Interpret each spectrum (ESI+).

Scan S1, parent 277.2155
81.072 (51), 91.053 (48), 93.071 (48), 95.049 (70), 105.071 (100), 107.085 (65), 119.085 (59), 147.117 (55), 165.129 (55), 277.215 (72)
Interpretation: The ion is C18H29O2+. RT 403 s.

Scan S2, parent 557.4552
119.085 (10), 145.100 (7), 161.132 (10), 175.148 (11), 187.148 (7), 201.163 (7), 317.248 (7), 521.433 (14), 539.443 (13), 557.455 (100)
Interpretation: Best ion formula, uncertain: C36H61O4+. RT 391 s.
Peak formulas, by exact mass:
  119.085: C9H11+
  145.100: C11H13+
  161.132: C12H17+
  175.148: C13H19+
  187.148: C14H19+
  201.163: C15H21+
  317.248: C21H33O2+
  521.433: C36H57O2+ (loss of 2 H2O)
  557.455: C36H61O4+ (precursor)

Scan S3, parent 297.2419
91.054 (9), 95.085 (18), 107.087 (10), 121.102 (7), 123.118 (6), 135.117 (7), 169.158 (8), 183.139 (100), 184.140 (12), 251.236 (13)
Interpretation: Ion C18H33O3+, likely [M+H]+ of C18H32O3; structure open. RT 418 s.
Peak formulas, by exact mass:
  91.054: C7H7+
  95.085: C7H11+
  135.117: C10H15+
  169.158: C11H21O+
  183.139: C11H19O2+

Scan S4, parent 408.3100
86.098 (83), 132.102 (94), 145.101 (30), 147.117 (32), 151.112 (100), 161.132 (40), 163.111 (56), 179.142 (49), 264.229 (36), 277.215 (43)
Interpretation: Ion C24H42NO4+, likely [M+H]+ of C24H41NO4; structure open. Class: Carboxylic acids and derivatives. RT 408 s.
Peak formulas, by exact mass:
  132.102: C6H14NO2+
  145.101: C11H13+
  147.117: C11H15+
  151.112: C10H15O+
  161.132: C12H17+
  163.111: C11H15O+
  179.142: C12H19O+

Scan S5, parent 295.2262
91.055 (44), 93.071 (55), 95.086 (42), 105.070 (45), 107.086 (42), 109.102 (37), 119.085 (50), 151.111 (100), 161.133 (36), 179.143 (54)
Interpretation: Ion C18H31O3+, likely [M+H]+ of C18H30O3; structure open. RT 399 s.
Peak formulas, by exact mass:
  91.055: C7H7+
  93.071: C7H9+
  95.086: C7H11+
  105.070: C8H9+
  107.086: C8H11+
  119.085: C9H11+
  151.111: C10H15O+
  161.133: C12H17+
  179.143: C12H19O+

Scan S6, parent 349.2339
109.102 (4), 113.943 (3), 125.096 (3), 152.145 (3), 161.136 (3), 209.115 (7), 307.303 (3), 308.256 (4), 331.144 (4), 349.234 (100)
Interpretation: Best ion formula, uncertain: C19H34NaO4+. Another ion of the same compound would help confirm this. RT 405 s.

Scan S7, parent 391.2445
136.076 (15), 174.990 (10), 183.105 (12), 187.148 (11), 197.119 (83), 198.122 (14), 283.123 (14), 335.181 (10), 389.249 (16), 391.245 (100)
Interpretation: Precursor loses C4H8 to 335.181. Low-mass fragments fit 136.076 C8H10NO+. RT 386 s.

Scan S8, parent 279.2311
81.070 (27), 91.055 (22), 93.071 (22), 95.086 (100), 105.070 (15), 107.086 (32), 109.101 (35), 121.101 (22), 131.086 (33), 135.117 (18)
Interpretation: Probably FA 18:3, C18H30O2, as [M+H]+. RT 390 s.
Peak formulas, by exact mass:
  81.070: C6H9+
  91.055: C7H7+
  93.071: C7H9+
  95.086: C7H11+
  105.070: C8H9+
  107.086: C8H11+
  109.101: C8H13+
  121.101: C9H13+
  131.086: C10H11+
  135.117: C10H15+

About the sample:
Source: Mus musculus
MS platform: impact
Run details: method: C18 RP-UHPLC, Bruker Maxis Impact, positive ESI; extract: methanol-water (1:1); health: healthy; material: caecum tissue
Project: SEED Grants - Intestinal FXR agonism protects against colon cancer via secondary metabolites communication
